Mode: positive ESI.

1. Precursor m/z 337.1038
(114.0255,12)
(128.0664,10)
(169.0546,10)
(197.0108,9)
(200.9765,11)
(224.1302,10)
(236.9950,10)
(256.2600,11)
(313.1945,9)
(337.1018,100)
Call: The ion is C18H18NaO5+. This ion alone may not settle the call. It comes off at 5.6 min.

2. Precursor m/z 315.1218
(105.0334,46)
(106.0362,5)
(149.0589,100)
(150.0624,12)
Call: [M+H]+ of C18H18O5, probably Diethylene glycol dibenzoate, O=C(OCCOCCOC(=O)c1ccccc1)c1ccccc1. Estimated probability 0.84. It comes off at 5.6 min.
Fragment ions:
105.0334 C7H5O+ benzoyl
149.0589 C9H9O2+ (piece *CCOC(=O)c1ccccc1)
Candidates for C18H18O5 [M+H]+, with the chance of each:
Diethylene glycol dibenzoate, O=C(OCCOCCOC(=O)c1ccccc1)c1ccccc1 84%
none of these 16%

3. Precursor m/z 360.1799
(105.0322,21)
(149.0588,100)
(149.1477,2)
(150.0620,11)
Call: Best ion formula, uncertain: C20H26NO5+. Estimated probability 0.53. It comes off at 5.6 min.
Fragment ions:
105.0322 C7H5O+
149.0588 C9H9O2+

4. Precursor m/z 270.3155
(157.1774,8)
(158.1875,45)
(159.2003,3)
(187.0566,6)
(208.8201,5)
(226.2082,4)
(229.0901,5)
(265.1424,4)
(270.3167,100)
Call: Best ion formula, uncertain: C18H40N+. It comes off at 5.8 min.

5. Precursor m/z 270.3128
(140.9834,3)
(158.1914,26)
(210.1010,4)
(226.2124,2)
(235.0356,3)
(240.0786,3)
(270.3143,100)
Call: Best ion formula, uncertain: C18H40N+. This scan alone may not settle the call. It comes off at 5.8 min.

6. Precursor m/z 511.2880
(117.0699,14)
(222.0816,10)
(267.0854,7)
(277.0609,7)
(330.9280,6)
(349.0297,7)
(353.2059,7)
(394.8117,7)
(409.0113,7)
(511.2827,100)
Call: Best ion formula, uncertain: C25H44NaO9+. This ion alone may not settle the call. It comes off at 5.8 min.

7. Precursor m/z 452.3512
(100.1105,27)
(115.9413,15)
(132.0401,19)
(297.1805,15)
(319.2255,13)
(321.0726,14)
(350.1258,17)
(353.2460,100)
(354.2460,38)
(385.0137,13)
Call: Best ion formula, uncertain: C30H46NO2+. This scan alone may not settle the call. It comes off at 5.8 min.

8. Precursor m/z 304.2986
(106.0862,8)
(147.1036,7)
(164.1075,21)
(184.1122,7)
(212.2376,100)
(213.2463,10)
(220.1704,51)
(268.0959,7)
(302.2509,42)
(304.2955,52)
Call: No formula scored well. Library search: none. It comes off at 5.9 min.

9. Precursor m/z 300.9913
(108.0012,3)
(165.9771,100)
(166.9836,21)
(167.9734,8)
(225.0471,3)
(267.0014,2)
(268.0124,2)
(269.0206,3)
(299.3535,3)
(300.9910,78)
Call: Ion C14H9N2S3+, likely [M+H]+ of C14H8N2S3; structure open. This scan alone may not settle the call. Estimated probability 0.80. It comes off at 6.4 min.
Fragment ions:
165.9771 C7H4NS2+
300.9910 C14H9N2S3+ (precursor)

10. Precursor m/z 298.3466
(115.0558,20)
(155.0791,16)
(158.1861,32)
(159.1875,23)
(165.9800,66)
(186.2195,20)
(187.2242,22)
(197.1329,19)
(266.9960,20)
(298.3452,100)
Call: Best ion formula, uncertain: C20H44N+. Some main peaks are unassigned, so the spectrum may be mixed. It comes off at 6.4 min.

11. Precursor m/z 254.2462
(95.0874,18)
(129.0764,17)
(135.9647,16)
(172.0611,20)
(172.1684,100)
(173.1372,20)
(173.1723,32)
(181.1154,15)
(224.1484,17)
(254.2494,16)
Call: The ion is C16H32NO+. This scan alone may not settle the call. Some main peaks are unassigned, so the spectrum may be mixed. It comes off at 6.5 min.

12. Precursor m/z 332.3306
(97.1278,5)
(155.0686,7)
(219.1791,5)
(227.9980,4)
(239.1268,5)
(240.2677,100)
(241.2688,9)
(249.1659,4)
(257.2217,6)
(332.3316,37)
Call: Tentatively Benzyl-dimethyl-tetradecylammonium, CCCCCCCCCCCCCC[N+](C)(C)Cc1ccccc1 or a related isomer (C23H42N, [M]+). Likely class: Benzene and substituted derivatives. Estimated probability 0.65. It comes off at 6.6 min.
Fragment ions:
240.2677 C16H34N+ loss of C7H8
332.3316 C23H42N+ (precursor)
Candidates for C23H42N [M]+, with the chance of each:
Benzyl-dimethyl-tetradecylammonium, CCCCCCCCCCCCCC[N+](C)(C)Cc1ccccc1 65%
benzyl-dodecyl-diethylazanium, CCCCCCCCCCCC[N+](CC)(CC)Cc1ccccc1 4%
none of these 31%

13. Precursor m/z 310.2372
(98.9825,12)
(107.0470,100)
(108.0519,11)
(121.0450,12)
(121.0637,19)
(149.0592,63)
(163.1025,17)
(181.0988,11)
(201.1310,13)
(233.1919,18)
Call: Best ion formula, uncertain: C18H32NO3+. Some main peaks are unassigned, so the spectrum may be mixed. It comes off at 6.6 min.

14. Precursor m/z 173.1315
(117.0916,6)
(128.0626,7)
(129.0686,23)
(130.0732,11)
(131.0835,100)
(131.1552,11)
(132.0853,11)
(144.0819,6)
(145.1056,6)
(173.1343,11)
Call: Neutral losses: C3H6 to 131.0835. No formula scored well. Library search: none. It comes off at 6.7 min.

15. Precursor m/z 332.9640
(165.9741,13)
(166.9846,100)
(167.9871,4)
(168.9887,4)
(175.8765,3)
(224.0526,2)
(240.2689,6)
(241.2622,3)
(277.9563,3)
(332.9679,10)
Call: Likely inorganic or metal-containing ion. This scan alone may not settle the call. Estimated probability 0.78. It comes off at 6.7 min.

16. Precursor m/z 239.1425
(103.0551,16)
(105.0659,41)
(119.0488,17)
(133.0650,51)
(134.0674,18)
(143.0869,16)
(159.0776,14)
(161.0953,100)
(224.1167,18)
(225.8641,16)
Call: Ion C17H19O+, likely [M+H]+ of C17H18O; structure open. Estimated probability 0.72. It comes off at 6.8 min.
Fragment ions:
103.0551 C8H7+
119.0488 C8H7O+
133.0650 C9H9O+
161.0953 C11H13O+ loss of C6H6

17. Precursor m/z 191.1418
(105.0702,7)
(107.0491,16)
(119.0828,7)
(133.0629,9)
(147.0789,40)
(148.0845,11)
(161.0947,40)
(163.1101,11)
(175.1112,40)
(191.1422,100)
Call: Best ion formula, uncertain: C13H19O+. Estimated probability 0.83. It comes off at 6.8 min.
Fragment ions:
105.0702 C8H9+ loss of C5H10O
107.0491 C7H7O+ loss of C6H12
147.0789 C10H11O+ loss of C3H8
161.0947 C11H13O+ loss of C2H6
163.1101 C11H15O+ loss of C2H4
175.1112 C12H15O+ loss of CH4
191.1422 C13H19O+ (precursor)

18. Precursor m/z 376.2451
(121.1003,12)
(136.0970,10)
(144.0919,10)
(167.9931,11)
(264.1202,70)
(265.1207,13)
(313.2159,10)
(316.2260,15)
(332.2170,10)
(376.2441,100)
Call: Best ion formula, uncertain: C22H34NO4+. This scan alone may not settle the call. Estimated probability 0.70. It comes off at 6.9 min.
Fragment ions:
121.1003 C9H13+
136.0970 C5H14NO3+
264.1202 C14H18NO4+
313.2159 C21H29O2+ loss of CH5NO2
316.2260 C20H30NO2+ loss of C2H4O2
376.2441 C22H34NO4+ (precursor)

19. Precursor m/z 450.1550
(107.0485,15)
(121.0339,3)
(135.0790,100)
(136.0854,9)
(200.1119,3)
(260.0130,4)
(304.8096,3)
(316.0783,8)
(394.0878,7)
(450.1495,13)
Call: Best ion formula, uncertain: C26H28NO2S2+. Estimated probability 0.65. It comes off at 7.0 min.
Fragment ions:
107.0485 C7H7O+
135.0790 C9H11O+
316.0783 C20H14NOS+
450.1495 C26H28NO2S2+ (precursor)

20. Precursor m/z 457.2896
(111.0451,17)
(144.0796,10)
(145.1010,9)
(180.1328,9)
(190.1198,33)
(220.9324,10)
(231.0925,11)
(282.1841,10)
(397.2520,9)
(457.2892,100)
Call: By mass alone: 145.1010 C11H13+, 111.0451 C6H7O2+. No formula scored well. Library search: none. It comes off at 7.0 min.

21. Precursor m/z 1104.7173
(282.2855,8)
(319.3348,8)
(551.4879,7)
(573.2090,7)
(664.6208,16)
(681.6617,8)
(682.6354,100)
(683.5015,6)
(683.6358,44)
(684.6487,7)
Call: Best ion formula, uncertain: C54H107NO19P+. Estimated probability 0.64. It comes off at 7.0 min.
Fragment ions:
319.3348 C23H43+
664.6208 C42H82NO4+
682.6354 C42H84NO5+
684.6487 C42H86NO5+
Candidates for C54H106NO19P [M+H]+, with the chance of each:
MIPC-D (C24), CCCCCCCCCCCCCCCCCCCCCC(O)C(O)C(=O)NC(COP(=O)(O)OC1C(O)C(O)C(O)C(O)C1OC1OC(CO)C(O)C(O)C1O)C(O)C(O)CCCCCCCCCCCCCC 31%
none of these 69%

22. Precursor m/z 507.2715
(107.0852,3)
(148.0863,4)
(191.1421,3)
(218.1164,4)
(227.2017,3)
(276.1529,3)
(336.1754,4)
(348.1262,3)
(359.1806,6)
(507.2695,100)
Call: The ion is C29H40NaO6+. This ion alone may not settle the call. It comes off at 7.1 min.

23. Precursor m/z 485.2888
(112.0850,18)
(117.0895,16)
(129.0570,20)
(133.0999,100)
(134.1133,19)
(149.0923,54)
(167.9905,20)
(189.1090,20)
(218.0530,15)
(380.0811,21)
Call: The ion is C29H41O6+. This scan alone may not settle the call. Some main peaks are unassigned, so the spectrum may be mixed. It comes off at 7.1 min.

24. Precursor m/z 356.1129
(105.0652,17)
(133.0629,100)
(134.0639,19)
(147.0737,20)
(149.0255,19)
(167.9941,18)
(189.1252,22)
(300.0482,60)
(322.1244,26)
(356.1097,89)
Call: Neutral losses: H2S to 322.1244, C4H8 to 300.0482. No formula scored well. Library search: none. It comes off at 7.1 min.

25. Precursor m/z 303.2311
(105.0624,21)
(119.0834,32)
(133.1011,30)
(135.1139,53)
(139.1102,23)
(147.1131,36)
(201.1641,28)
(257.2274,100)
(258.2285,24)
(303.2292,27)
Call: The ion is C20H31O2+. Some main peaks are unassigned, so the spectrum may be mixed. It comes off at 7.1 min.

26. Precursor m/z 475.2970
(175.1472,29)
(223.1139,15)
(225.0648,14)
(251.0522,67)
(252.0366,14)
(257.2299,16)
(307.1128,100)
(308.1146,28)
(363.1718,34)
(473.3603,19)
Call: Best ion formula, uncertain: C28H44O4P+. This scan alone may not settle the call. Some main peaks are unassigned, so the spectrum may be mixed. It comes off at 7.2 min.

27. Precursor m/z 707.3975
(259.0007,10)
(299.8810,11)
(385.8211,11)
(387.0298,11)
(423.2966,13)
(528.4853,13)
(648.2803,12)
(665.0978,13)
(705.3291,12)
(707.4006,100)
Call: Best ion formula, uncertain: C36H60NaO12+. This ion alone may not settle the call. It comes off at 7.2 min.

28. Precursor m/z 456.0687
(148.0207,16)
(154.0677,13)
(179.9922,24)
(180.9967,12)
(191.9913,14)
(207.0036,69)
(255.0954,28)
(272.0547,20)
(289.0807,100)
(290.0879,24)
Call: Ranked ion formulas (unconfirmed): C17H18N3O10S+, score 0.09. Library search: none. It comes off at 7.3 min.

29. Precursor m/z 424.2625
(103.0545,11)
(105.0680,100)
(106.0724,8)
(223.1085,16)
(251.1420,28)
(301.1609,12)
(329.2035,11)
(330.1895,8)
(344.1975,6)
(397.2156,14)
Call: Best ion formula, uncertain: C30H34NO+. This scan alone may not settle the call. Some main peaks are unassigned, so the spectrum may be mixed. It comes off at 7.4 min.

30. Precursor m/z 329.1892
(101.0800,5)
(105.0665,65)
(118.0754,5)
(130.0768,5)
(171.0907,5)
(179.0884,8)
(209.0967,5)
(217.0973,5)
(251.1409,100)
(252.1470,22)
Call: Neutral losses: C6H6 to 251.1409. Ranked ion formulas (unconfirmed): C16H29N2O3S+, score 0.27. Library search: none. It comes off at 7.5 min.

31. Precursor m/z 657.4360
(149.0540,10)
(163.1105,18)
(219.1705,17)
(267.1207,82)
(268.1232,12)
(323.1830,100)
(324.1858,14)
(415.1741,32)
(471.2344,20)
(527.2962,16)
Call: Tentatively CC(C)(C)c1cc(CCC(=O)OCC(CO)(CO)COC(=O)CCc2cc(C(C)(C)C)c(O)c(C(C)(C)C)c2)cc(C(C)(C)C)c1O (C39H60O8, [M+H]+). Likely class: Benzene and substituted derivatives. Estimated probability 0.63. It comes off at 7.5 min.
Fragment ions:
163.1105 C11H15O+
267.1207 C14H19O5+
323.1830 C18H27O5+
415.1741 C23H27O7+
471.2344 C27H35O7+
527.2962 C31H43O7+
Candidates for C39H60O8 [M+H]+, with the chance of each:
CC(C)(C)c1cc(CCC(=O)OCC(CO)(CO)COC(=O)CCc2cc(C(C)(C)C)c(O)c(C(C)(C)C)c2)cc(C(C)(C)C)c1O 63%
CC(C)(C)c1cc(CCC(=O)OCC(C)(COC(=O)CCc2cc(C(C)(C)C)c(O)c(C(C)(C)C)c2)C(O)O)cc(C(C)(C)C)c1O 7%
none of these 30%

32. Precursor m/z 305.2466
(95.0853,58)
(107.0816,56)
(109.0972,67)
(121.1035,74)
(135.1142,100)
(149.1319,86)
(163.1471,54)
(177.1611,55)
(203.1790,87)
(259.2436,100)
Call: The ion is C20H33O2+. This scan alone may not settle the call. Some main peaks are unassigned, so the spectrum may be mixed. It comes off at 7.5 min.

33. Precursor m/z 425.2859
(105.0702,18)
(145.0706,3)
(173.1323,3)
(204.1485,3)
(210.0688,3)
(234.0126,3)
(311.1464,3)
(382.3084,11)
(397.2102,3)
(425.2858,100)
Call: Best ion formula, uncertain: C22H42NaO6+. This ion alone may not settle the call. It comes off at 7.5 min.

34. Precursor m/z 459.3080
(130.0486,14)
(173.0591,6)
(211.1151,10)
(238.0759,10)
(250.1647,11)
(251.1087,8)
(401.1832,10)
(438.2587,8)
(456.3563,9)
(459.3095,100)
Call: Best ion formula, uncertain: C28H43O5+. This scan alone may not settle the call. It comes off at 7.5 min.

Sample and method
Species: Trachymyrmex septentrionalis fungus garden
MS platform: maXis
Extract: DCM:MeOH 2:1
Method: C18 UHPLC, maXis Q-TOF ESI
Material: fungus garden
Project: 20180213 NSF FGA metadata MassIVE
